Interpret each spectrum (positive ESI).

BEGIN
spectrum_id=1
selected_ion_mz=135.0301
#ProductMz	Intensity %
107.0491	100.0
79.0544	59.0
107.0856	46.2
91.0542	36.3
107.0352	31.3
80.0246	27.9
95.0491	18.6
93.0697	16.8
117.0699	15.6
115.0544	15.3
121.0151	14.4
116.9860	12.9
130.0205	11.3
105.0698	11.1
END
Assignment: Composition C5H3N4O+; not identified further. A better scan would help confirm this. Observed at 193 s.

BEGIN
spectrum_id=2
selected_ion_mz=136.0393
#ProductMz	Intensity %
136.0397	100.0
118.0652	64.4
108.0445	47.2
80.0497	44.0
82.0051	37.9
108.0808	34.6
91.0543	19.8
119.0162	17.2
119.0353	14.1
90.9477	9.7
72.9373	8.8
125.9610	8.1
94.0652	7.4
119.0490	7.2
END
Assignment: Composition C7H6NO2+; not identified further. Observed at 194 s.

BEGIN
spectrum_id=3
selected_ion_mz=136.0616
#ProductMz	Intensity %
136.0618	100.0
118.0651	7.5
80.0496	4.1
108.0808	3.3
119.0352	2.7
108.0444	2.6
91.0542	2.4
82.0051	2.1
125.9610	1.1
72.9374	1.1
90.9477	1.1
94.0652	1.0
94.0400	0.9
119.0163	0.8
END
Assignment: Composition C5H6N5+; not identified further. Observed at 196 s.

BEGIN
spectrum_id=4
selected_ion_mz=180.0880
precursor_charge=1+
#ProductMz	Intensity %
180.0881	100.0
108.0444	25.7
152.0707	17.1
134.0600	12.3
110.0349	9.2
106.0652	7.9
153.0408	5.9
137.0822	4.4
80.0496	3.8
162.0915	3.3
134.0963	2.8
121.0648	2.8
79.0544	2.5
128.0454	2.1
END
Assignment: [M+H]+ of C7H9N5O; a weak lead is CN(C)c1nc2nc[nH]c2c(=O)[nH]1 or something close to it. Observed at 197 s.

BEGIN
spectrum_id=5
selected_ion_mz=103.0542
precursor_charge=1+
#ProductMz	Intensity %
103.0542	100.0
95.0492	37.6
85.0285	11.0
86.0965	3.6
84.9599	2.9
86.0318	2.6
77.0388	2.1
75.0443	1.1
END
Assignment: Best ion formula, uncertain: C8H7+. A better scan would help confirm this. Observed at 202 s.

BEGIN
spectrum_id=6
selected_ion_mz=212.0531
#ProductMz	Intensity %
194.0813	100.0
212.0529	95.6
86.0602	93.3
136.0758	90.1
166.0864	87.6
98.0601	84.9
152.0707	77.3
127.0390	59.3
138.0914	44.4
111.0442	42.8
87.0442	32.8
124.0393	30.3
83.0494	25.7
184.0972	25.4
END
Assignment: Composition C7H11NNaO5+; not identified further. Class: Carboxylic acids and derivatives. Another ion of the same compound would help confirm this. Observed at 205 s.
Fragment ions: 83.0494: C5H7O+; 86.0602: C4H8NO+; 87.0442: C4H7O2+; 98.0601: C5H8NO+; 111.0442: C6H7O2+; 124.0393: C6H6NO2+ (loss of CH5NaO3); 127.0390: C6H7O3+ (loss of CH4NNaO2); 212.0529: C7H11NNaO5+ (precursor)

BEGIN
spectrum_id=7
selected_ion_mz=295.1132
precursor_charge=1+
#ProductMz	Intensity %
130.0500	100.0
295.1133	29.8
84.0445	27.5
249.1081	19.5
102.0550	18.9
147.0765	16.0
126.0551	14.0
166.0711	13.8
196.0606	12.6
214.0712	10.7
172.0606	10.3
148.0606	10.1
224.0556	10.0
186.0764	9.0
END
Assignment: Best ion formula, uncertain: C10H19N2O8+. Class: Carboxylic acids and derivatives. Observed at 209 s.
Fragment ions: 84.0445: C4H6NO+; 102.0550: C4H8NO2+; 126.0551: C6H8NO2+; 130.0500: C5H8NO3+; 147.0765: C5H11N2O3+; 148.0606: C5H10NO4+; 166.0711: C5H12NO5+; 172.0606: C7H10NO4+; 186.0764: C8H12NO4+; 196.0606: C9H10NO4+ (loss of CH9NO4); 214.0712: C9H12NO5+ (loss of CH7NO3); 224.0556: C10H10NO5+ (loss of H9NO3); 249.1081: C9H17N2O6+ (loss of CH2O2); 295.1133: C10H19N2O8+ (precursor)

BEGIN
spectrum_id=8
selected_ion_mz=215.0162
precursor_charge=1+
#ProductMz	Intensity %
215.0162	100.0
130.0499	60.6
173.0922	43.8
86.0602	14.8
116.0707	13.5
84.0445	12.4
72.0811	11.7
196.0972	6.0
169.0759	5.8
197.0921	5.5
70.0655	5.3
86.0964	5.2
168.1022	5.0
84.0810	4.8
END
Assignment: Best ion formula, uncertain: C6H8NaO7+. Another ion of the same compound would help confirm this. Much of the strong signal is not assigned to this ion. Observed at 213 s.

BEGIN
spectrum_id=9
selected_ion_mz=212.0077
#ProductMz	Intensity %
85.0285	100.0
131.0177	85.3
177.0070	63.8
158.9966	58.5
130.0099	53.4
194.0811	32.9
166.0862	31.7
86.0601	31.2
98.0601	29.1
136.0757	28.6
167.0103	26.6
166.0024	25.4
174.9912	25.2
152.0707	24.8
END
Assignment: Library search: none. No formula scored well. Losses from the precursor: CH2O2 to 166.0024. Observed at 216 s.

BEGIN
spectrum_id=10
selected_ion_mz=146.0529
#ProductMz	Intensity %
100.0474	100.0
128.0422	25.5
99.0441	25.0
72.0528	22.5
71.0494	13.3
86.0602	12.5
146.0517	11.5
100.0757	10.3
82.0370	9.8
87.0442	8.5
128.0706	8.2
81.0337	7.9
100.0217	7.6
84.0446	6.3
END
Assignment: Composition C6H9O4+; not identified further. The selected precursor is its M+1 isotope peak. Observed at 217 s.

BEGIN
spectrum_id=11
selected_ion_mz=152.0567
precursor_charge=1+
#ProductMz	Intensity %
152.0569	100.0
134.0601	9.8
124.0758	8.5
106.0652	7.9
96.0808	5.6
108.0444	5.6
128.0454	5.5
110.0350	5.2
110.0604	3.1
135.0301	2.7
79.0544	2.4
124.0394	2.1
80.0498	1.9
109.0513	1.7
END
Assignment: Composition C5H6N5O+; not identified further. Observed at 219 s.

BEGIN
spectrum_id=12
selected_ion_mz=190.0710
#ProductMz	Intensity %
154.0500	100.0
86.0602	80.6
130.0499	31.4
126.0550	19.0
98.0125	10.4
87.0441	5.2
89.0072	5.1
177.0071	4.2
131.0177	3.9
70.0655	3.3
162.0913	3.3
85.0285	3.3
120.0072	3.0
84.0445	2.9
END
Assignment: Ion C7H12NO5+, likely [M+H]+ of C7H11NO5; structure open. Class: Carboxylic acids and derivatives. Observed at 219 s.
Fragment ions: 86.0602: C4H8NO+; 87.0441: C4H7O2+; 126.0550: C6H8NO2+ (loss of CH2O2 + H2O); 130.0499: C5H8NO3+ (loss of C2H4O2); 154.0500: C7H8NO3+ (loss of 2 H2O)
Chance of each structure for C7H11NO5 [M+H]+: 4-[(2-carboxyacetyl)amino]butanoic acid, O=C(O)CCCNC(=O)CC(=O)O (in silico): 16%; O=C(O)CCCNC(=O)C(=O)CO (in silico): 3%; none of these: 81%

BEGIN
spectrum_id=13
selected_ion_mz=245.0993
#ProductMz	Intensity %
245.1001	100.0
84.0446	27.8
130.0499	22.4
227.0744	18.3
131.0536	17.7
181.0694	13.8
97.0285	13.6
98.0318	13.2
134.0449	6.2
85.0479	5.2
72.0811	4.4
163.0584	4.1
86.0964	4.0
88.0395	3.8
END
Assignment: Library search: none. No formula scored well. By mass alone: 88.0395 C3H6NO2+, 86.0964 C5H12N+, 84.0446 C4H6NO+, 72.0811 C4H10N+. Observed at 221 s.

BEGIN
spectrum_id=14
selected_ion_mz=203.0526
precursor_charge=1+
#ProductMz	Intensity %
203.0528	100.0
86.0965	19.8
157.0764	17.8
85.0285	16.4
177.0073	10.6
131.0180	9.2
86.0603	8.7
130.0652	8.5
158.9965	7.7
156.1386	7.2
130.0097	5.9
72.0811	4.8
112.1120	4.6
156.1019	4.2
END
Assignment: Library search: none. No formula scored well. By mass alone: 157.0764 C10H9N2+, 130.0652 C9H8N+. Observed at 224 s.

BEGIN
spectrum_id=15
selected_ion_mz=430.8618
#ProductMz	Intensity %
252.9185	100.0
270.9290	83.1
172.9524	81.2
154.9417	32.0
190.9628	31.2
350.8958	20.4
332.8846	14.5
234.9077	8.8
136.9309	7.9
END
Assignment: Likely inorganic or metal-containing ion. Observed at 228 s.

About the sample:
Sample origin: Solanum lycopersicum
Acquired on: Q Exactive
Material: Mesocarp
Extract: methanol-water (1:1)
Method: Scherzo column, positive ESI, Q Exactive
Study: Tomato Endophyte Positive Mode
Repository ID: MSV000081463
